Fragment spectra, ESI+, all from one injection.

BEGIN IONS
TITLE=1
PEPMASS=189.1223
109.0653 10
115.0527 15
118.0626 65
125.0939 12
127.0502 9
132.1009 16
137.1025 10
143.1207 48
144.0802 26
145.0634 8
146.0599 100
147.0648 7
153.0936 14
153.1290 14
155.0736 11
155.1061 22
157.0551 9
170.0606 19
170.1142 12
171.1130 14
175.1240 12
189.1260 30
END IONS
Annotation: Best ion formula, uncertain: C8H17N2O3+. tR 0.9 min.

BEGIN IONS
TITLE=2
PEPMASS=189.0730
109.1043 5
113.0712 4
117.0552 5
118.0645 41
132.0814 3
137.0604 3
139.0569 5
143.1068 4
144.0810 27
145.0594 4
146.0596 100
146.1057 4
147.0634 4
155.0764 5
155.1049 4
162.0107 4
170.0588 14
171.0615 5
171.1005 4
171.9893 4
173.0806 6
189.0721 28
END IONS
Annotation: No annotation. tR 1.3 min.

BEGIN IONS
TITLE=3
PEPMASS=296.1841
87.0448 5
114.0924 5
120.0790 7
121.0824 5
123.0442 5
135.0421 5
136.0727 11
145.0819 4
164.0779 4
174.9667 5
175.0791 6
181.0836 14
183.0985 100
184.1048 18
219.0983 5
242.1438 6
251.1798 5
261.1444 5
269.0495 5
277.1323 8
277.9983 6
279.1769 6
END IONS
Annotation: Best ion formula, uncertain: C16H26NO4+. This scan alone may not settle the call. Much of the strong signal is not assigned to this ion. tR 1.3 min.

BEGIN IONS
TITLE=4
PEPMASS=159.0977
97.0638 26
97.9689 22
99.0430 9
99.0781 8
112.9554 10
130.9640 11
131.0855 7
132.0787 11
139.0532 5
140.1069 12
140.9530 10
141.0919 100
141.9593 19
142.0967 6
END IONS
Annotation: No annotation. tR 1.3 min.

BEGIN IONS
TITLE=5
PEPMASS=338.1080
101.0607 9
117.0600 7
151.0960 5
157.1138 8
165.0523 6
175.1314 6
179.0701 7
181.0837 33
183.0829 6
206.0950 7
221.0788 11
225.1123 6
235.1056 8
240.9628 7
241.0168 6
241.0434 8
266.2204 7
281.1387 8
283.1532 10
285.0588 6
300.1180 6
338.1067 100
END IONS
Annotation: Small ions: 101.0607 C5H9O2+. tR 1.6 min.

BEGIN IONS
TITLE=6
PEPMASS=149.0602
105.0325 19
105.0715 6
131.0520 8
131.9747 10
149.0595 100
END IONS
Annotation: C9H9O2+; most likely C9H8O2 as [M+H]+. No structure assigned. tR 1.7 min.

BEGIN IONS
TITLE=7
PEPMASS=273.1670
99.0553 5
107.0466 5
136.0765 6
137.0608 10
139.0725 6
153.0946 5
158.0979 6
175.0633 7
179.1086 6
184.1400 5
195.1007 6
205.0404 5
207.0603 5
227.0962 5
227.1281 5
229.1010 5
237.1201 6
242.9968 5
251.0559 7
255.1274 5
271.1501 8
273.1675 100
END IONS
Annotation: Small ions: 99.0553 C4H7N2O+. tR 1.9 min.

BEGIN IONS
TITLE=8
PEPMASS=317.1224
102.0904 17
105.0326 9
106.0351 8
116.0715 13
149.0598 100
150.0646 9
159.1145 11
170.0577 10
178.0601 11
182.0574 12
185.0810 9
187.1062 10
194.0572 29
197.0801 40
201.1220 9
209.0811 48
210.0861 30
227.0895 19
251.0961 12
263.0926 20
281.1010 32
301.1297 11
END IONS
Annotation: C14H21O8+; most likely C14H20O8 as [M+H]+. No structure assigned. tR 2.2 min.
Annotated peaks: 105.0326 = C7H5O+; 149.0598 = C9H9O2+; 170.0577 = C8H10O4+•; 182.0574 = C9H10O4+•; 185.0810 = C9H13O4+; 194.0572 = C10H10O4+•; 197.0801 = C10H13O4+; 209.0811 = C11H13O4+; 227.0895 = C11H15O5+ loss of C3H6O3; 263.0926 = C14H15O5+ loss of 3 H2O; 281.1010 = C14H17O6+ loss of 2 H2O

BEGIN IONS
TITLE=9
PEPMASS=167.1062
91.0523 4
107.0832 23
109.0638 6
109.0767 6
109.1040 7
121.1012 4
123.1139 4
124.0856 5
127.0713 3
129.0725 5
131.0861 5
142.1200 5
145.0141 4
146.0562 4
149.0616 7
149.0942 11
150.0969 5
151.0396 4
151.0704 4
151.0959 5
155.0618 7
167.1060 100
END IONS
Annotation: C10H15O2+; most likely C10H14O2 as [M+H]+. No structure assigned. tR 2.8 min.

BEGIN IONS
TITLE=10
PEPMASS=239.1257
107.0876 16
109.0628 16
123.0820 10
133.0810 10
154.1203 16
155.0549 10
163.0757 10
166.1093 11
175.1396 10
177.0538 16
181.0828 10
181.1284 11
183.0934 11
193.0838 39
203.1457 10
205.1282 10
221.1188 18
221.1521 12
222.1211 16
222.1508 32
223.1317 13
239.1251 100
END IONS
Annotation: Neutral losses: C2H6O to 193.0838. tR 3.6 min.

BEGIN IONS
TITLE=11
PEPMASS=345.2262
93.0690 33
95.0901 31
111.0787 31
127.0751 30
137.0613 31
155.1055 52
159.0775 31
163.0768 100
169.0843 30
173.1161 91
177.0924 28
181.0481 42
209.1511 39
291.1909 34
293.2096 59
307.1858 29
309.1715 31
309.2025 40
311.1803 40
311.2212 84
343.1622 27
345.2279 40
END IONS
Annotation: Best ion formula, uncertain: C18H33O6+. This ion alone may not settle the call. tR 3.7 min.

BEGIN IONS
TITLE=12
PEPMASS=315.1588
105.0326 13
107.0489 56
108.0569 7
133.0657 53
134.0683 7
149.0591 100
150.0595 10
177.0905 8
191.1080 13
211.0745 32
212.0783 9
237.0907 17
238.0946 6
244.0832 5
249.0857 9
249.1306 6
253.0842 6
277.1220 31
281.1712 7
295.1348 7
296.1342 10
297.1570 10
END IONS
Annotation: [M+H]+ of C19H22O4; probably Platyphyllonol, O=C(CCc1ccc(O)cc1)CC(O)CCc1ccc(O)cc1 or a near isomer. tR 3.8 min.
Possible structures for C19H22O4 [M+H]+ (probability): Platyphyllonol, O=C(CCc1ccc(O)cc1)CC(O)CCc1ccc(O)cc1 (15%); Oc1ccc(C=CCCC(O)CCc2ccc(O)c(O)c2)cc1 (5%); not listed (80%)
Annotated peaks: 105.0326 = C7H5O+; 107.0489 = C7H7O+; 133.0657 = C9H9O+; 149.0591 = C9H9O2+; 177.0905 = C11H13O2+; 211.0745 = C14H11O2+; 237.0907 = C16H13O2+ loss of C3H10O2; 253.0842 = C16H13O3+ loss of C3H10O

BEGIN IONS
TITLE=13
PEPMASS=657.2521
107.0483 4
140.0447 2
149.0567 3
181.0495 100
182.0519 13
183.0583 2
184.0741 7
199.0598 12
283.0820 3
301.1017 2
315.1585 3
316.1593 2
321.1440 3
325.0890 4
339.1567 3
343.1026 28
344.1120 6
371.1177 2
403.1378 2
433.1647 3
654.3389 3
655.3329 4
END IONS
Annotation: C34H41O13+; most likely C34H40O13 as [M+H]+. No structure assigned. tR 3.9 min.
Possible structures for C34H40O13 [M+H]+ (probability): COc1cc(C(=O)OCC2OC(OC(CCc3ccc(O)cc3)CC(=O)CCc3ccc(O)cc3)C(O)C(O)C2O)cc(OC)c1O (in silico) (12%); not listed (88%)
Annotated peaks: 107.0483 = C7H7O+; 181.0495 = C9H9O4+; 199.0598 = C9H11O5+; 343.1026 = C15H19O9+

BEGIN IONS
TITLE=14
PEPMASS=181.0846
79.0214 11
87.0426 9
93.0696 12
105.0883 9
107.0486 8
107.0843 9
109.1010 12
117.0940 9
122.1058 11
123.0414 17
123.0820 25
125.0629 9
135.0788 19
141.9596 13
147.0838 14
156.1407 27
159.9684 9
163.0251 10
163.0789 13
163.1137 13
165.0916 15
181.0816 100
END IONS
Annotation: Neutral losses: CH2O2 to 135.0788, C2H2O3 to 107.0843. Small ions: 109.1010 C8H13+, 93.0696 C7H9+. tR 3.9 min.

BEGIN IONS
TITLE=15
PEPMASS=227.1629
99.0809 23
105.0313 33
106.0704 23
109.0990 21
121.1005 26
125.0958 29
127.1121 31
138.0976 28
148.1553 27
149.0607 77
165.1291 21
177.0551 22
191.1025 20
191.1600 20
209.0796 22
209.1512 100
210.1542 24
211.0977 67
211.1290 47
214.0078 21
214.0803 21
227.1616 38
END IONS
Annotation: Best ion formula, uncertain: C13H23O3+. This scan alone may not settle the call. Much of the strong signal is not assigned to this ion. tR 4.0 min.

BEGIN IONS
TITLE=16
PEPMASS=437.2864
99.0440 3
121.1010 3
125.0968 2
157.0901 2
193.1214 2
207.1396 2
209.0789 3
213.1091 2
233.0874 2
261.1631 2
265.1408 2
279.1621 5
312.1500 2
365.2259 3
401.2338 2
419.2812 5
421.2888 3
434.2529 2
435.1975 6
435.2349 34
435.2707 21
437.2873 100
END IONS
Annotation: Small ions: 125.0968 C8H13O+, 121.1010 C9H13+. tR 4.0 min.

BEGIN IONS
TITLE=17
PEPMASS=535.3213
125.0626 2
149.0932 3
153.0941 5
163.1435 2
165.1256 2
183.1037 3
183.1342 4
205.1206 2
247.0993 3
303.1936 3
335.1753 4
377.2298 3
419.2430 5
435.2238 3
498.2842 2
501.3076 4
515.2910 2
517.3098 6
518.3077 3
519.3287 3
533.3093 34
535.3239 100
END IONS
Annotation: Neutral losses: H2O to 517.3098. Small ions: 163.1435 C7H19N2O2+. tR 4.5 min.

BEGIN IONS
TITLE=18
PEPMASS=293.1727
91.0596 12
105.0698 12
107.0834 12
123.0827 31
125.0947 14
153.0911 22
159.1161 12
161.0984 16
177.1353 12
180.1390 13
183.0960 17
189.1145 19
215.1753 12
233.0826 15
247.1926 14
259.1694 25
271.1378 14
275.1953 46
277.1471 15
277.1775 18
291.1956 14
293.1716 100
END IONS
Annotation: Small ions: 105.0698 C8H9+. tR 4.7 min.

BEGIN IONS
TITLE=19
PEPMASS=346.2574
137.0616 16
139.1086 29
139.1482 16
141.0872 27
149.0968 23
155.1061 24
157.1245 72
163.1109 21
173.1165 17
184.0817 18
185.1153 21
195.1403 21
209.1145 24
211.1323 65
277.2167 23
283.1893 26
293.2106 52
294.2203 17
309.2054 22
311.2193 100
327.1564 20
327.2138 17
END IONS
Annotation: Neutral losses: H2O + NH3 to 311.2193. Small ions: 139.1482 C10H19+. tR 4.7 min.

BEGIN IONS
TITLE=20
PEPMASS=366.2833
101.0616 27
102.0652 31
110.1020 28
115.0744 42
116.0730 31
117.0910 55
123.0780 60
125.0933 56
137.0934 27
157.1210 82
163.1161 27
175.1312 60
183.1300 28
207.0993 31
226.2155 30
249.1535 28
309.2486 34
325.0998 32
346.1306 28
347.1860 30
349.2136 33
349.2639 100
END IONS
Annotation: Composition C18H40NO6+; not identified further. This scan alone may not settle the call. tR 4.7 min.

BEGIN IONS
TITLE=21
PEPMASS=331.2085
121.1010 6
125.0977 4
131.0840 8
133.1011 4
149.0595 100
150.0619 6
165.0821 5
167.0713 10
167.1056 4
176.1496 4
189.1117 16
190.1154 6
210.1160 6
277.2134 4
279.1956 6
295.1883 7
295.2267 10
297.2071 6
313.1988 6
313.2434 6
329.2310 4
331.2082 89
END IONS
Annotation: Best ion formula, uncertain: C17H31O6+. This scan alone may not settle the call. tR 4.9 min.
Annotated peaks: 121.1010 = C9H13+; 133.1011 = C10H13+; 149.0595 = C9H9O2+; 167.0713 = C9H11O3+; 167.1056 = C10H15O2+; 189.1117 = C9H17O4+; 295.1883 = C17H27O4+ loss of 2 H2O; 313.1988 = C17H29O5+ loss of H2O; 331.2082 = C17H31O6+ precursor

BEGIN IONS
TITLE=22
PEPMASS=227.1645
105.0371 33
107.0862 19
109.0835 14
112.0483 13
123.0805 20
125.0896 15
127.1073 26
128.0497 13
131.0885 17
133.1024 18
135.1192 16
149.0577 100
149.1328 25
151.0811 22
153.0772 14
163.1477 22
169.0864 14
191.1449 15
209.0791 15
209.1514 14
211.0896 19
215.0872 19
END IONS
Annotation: Best ion formula, uncertain: C13H23O3+. Much of the strong signal is not assigned to this ion. tR 4.9 min.

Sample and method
Organism listed for the study: Homo sapiens
Instrument: maXis
Preparation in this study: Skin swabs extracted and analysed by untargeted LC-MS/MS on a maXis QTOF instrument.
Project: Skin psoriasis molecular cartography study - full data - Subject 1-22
Keywords: Skin, Psoriasis
